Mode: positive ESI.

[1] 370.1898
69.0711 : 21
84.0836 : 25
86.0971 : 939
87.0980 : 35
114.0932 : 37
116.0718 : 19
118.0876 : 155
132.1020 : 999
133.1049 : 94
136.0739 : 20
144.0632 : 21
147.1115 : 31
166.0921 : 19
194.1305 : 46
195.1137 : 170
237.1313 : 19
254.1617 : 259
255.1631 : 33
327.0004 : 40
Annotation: Fragments with one fitting formula: 86.0971 C5H12N+. Commonly read as 86.0971 (leucine or isoleucine immonium), though other structures fit. Candidate ion formulas, none certain: C15H32NO7S+ (score 0.16, explains 57%). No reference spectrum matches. RT = 29 s

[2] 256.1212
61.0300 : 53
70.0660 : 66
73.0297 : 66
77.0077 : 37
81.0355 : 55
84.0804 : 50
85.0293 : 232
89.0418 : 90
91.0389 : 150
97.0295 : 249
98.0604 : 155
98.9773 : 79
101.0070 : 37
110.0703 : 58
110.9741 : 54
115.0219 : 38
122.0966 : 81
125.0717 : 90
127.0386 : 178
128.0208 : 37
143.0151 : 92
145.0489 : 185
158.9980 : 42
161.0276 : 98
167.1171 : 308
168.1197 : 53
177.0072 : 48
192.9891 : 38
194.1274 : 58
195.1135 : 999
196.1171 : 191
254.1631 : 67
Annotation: Composition C9H22NO5S+; not identified further. RT = 40 s

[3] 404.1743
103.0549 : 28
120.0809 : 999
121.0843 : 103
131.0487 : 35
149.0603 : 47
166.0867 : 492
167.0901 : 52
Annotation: Fragments with one fitting formula: 120.0809 C8H10N+. Commonly read as 120.0809 (phenylalanine immonium), though other structures fit. Candidate ion formulas, none certain: C20H27N3O4P+ (score 0.15, explains 100%). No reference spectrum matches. RT = 32 s

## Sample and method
Species: Escherichia coli
Instrument: impact HD
Extract: methanol-water (4:1)
Strain: BL21
Genotype: carries pCap05 vector with Akkermansia BGC
Data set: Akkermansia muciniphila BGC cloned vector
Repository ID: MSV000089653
